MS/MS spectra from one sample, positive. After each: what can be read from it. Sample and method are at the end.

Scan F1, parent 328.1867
# high, > 50 %
120.0816 [C8H10N+]; 231.1337 [C10H19N2O4+ (loss of C5H7NO)]
# mid, 10–50 %
86.0602 [C4H8NO+]; 166.0868 [C9H12NO2+ (loss of C6H14N2O3)]; 232.1379
# low, ≤ 10 %
70.0672; 84.0479; 103.0530; 110.0731; 121.0828; 136.0608 [C4H10NO4+ (loss of C11H16N2O)]; 142.0486; 183.1139 [C9H15N2O2+ (loss of C6H11NO3)]; 185.1221; 328.1866 [precursor]
Assignment: Tentative composition C15H26N3O5+. (p = 0.56). Eluted at 0.7 min.

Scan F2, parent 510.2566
# high, > 50 %
346.1223
# mid, 10–50 %
151.0983 [C7H11N4+]; 165.0659 [C8H9N2O2+]; 182.0637; 347.1247; 508.1771
# low, ≤ 10 %
86.0967; 116.0697; 120.0813 [C8H10N+]; 129.1017; 131.0820; 136.0755 [C8H10NO+]; 150.0913 [C9H12NO+]; 168.1013; 183.0666; 188.1029; 196.0313; 198.0867; 255.0699; 313.1420; 314.1490; 331.2006; 348.1229 [C21H18NO4+ (loss of C2H18N4O4)]
Assignment: C23H36N5O8+; most likely C23H35N5O8 as [M+H]+. No structure assigned. This scan alone may not settle the call. (p = 0.88). Eluted at 2.9 min.

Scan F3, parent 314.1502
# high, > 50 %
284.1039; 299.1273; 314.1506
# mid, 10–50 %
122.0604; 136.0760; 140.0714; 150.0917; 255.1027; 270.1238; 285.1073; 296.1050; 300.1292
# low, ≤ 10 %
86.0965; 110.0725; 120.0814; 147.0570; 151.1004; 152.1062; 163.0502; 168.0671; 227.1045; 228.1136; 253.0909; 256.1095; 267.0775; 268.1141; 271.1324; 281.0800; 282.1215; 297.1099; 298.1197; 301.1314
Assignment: Tentative formulas, best first: C17H20N3O3+ (score 0.64, explains 76%). If right, neutral C17H19N3O3, [M+H]+. If C17H20N3O3+: main product ions: 298.1197 C16H16N3O3+, 284.1039 C15H14N3O3+, 270.1238 C15H16N3O2+, 256.1095 C14H14N3O2+, 255.1027 C16H15O3+, 163.0502 C8H7N2O2+, 150.0917 C9H12NO+, 140.0714 C7H10NO2+, 136.0760 C8H10NO+, 122.0604 C7H8NO+, 120.0814 C8H10N+. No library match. Eluted at 3.0 min.

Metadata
Organism: Acinonyx jubatus
Mass spectrometer: maXis
Method: C18 positive ESI maXis
Treatment: original diet (Special Beef)
Health: healthy
Material: feces
Dataset: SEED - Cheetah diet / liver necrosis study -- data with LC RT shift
